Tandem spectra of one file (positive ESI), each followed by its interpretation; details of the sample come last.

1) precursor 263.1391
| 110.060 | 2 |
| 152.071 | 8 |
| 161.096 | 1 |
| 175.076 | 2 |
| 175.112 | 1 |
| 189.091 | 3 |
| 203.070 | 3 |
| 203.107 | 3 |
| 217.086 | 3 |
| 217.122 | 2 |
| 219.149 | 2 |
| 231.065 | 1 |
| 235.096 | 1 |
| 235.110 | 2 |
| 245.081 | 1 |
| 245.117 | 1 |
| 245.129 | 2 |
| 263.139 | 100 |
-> Neutral losses: H2O to 245.129, CO2 to 219.149. Ion formula probably C14H19N2O3+. This spectrum alone may not be enough to confirm it. Retention 6.4 min.

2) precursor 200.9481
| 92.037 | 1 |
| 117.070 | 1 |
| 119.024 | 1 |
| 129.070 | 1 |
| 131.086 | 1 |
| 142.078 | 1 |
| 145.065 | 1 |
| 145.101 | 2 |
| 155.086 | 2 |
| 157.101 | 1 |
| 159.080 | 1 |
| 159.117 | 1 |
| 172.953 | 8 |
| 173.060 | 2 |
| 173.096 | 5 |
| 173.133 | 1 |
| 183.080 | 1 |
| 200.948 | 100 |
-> Neutral losses: CO to 172.953. Retention 6.4 min.

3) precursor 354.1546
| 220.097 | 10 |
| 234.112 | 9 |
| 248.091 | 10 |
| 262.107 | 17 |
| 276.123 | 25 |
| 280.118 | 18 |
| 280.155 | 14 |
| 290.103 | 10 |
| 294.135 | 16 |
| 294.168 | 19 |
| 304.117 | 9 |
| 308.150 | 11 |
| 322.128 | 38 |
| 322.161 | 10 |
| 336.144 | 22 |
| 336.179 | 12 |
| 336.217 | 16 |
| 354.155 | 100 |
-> Neutral losses: H2O to 336.144, CH4O to 322.128, C2H4O2 to 294.135, C2H2O3 to 280.155. Main product ions: 336.144 C17H22NO6+, 276.123 C15H18NO4+. The ion is C17H24NO7+. Retention 6.5 min.

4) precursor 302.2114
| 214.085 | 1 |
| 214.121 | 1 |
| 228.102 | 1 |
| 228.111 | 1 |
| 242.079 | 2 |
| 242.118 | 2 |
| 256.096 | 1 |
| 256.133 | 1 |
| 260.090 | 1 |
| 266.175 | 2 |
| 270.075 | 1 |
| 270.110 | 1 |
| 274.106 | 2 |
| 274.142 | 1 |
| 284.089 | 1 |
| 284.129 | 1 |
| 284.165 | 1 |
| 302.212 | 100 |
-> Ion formula probably C19H28NO2+. Another ion of the same compound would help confirm this. Retention 6.4 min.

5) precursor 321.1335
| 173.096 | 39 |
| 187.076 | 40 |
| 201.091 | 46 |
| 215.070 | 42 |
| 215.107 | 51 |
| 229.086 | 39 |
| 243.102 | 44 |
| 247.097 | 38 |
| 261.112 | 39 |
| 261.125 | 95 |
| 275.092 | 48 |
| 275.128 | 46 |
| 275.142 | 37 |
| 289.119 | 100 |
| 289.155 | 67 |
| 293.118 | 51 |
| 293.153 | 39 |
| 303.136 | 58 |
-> Neutral losses: CH2O2 to 275.128, C2H6O to 275.092. Assigned ions: 275.092 C15H15O5+, 215.107 C14H15O2+, 201.091 C13H13O2+. Ion formula probably C17H21O6+. Retention 6.4 min.

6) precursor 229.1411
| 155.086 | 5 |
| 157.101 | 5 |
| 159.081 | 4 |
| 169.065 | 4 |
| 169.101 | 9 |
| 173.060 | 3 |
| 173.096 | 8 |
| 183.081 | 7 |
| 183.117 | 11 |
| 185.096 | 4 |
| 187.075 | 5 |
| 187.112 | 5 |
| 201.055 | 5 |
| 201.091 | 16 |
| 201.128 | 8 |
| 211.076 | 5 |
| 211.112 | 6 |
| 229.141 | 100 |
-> Not annotated. Retention 6.5 min.

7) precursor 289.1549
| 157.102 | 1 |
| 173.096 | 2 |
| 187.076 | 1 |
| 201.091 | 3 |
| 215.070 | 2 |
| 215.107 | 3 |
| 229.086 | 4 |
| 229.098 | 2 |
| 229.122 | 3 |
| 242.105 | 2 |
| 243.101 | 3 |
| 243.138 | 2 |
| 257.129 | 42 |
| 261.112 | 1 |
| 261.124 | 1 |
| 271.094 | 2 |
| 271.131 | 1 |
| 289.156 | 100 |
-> Neutral losses: CH4O to 257.129. Peaks explained: 257.129 C15H17N2O2+, 229.086 C14H13O3+. C16H21N2O3+; most likely C16H20N2O3 as [M+H]+. No structure assigned. Retention 6.3 min.
Ranked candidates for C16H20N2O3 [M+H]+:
  COC(=O)c1ccc(C)cc1C1=NC(C)(C(C)C)C(=O)N1: 0.06
  Imazamethabenz methyl (meta), COC(=O)c1cc(C)ccc1C1=NC(C)(C(C)C)C(=O)N1: 0.04
  not listed: 0.90

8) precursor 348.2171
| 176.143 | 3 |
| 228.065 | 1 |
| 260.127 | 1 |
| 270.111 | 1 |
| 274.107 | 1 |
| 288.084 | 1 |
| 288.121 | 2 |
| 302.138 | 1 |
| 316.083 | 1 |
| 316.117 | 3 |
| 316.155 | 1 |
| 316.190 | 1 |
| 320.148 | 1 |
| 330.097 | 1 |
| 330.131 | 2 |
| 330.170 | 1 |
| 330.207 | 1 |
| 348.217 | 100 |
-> Neutral losses: H2O to 330.207. The ion is C20H30NO4+. A better scan would help confirm this. Retention 6.5 min.

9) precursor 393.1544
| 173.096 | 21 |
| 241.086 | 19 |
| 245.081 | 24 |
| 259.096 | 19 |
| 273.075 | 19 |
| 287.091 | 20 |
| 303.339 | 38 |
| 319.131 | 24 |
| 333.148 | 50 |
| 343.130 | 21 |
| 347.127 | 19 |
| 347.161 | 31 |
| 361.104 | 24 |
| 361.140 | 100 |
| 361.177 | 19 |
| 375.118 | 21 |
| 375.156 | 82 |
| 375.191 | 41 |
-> The ion is C20H25O8+. Another ion of the same compound would help confirm this. Retention 6.4 min.

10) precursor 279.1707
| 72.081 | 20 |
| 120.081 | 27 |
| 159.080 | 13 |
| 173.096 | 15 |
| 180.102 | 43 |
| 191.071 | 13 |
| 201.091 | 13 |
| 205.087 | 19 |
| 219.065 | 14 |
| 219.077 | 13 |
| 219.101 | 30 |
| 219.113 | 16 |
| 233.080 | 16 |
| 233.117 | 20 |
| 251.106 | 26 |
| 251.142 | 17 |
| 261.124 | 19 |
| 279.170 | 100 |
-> Low-mass fragments fit 173.096 C12H13O+, 159.080 C11H11O+, 120.081 C8H10N+. Commonly read as 120.081 (phenylalanine immonium), though other structures fit. Retention 6.5 min.

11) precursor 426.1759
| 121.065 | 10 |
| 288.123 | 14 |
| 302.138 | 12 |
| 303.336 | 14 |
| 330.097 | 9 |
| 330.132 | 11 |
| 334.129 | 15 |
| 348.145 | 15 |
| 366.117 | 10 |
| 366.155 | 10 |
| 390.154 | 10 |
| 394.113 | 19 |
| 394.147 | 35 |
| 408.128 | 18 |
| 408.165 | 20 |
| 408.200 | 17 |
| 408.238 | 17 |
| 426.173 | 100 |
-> Neutral losses: H2O to 408.165, C2H4O2 to 366.155. Assigned ions: 408.165 C20H26NO8+, 366.155 C18H24NO7+, 348.145 C18H22NO6+, 334.129 C17H20NO6+, 288.123 C16H18NO4+, 121.065 C8H9O+. Ion formula probably C20H28NO9+. Retention 6.5 min.

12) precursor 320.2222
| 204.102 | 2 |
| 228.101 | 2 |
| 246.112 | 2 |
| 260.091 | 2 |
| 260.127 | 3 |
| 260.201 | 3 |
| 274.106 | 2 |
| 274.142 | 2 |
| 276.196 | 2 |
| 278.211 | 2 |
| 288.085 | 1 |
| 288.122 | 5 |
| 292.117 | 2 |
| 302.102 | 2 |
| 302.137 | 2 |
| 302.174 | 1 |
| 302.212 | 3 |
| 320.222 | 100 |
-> Neutral losses: H2O to 302.212, C2H2O to 278.211, C2H4O2 to 260.201. Ion formula probably C19H30NO3+. Retention 6.4 min.

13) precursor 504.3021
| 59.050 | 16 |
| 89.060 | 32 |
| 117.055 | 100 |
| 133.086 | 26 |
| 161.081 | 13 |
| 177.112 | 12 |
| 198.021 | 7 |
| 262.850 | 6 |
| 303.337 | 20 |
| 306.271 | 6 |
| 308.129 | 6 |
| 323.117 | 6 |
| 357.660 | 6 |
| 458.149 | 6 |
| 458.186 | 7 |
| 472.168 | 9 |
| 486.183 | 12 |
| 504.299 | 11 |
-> The ion is C21H46NO12+. A better scan would help confirm this. Retention 6.5 min.
Ranked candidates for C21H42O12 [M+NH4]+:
  O=C(O)CCOCCOCCOCCOCCOCCOCCOCCOCCOCCO: 0.11
  COC(=O)COCCOCCOCCOCCOCCOCCOCCOCCOCCO: 0.04
  not listed: 0.85

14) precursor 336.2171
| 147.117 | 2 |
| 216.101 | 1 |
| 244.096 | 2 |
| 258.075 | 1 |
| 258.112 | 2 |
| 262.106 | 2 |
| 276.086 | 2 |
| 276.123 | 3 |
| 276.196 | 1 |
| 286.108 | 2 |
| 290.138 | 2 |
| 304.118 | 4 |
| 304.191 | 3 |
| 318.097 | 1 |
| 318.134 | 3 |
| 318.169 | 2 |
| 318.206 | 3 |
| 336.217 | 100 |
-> Neutral losses: CH4O to 304.191, C2H4O2 to 276.196. Fragments: 304.191 C18H26NO3+, 276.196 C17H26NO2+, 147.117 C11H15+. Ion formula probably C19H30NO4+. Retention 6.5 min.

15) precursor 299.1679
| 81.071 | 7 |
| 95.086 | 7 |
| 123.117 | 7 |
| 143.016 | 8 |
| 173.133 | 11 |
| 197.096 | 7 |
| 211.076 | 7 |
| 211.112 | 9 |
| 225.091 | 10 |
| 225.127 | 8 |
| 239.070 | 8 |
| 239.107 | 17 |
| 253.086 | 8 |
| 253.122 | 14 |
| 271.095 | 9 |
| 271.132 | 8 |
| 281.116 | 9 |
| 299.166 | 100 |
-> Low-mass fragments fit 123.117 C9H15+, 95.086 C7H11+, 81.071 C6H9+. Retention 6.4 min.

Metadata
Listed for the study as a whole: Synechococcus, environmental samples
Acquired on: Orbitrap QExactive HF
Preparation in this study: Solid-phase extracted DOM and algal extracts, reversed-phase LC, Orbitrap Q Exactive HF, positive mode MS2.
Material: mixture of algal extract and marine DOM
Data set: DOM Interlab-LCMS 2021 - lab15
Tags: DOM, Interlab Study
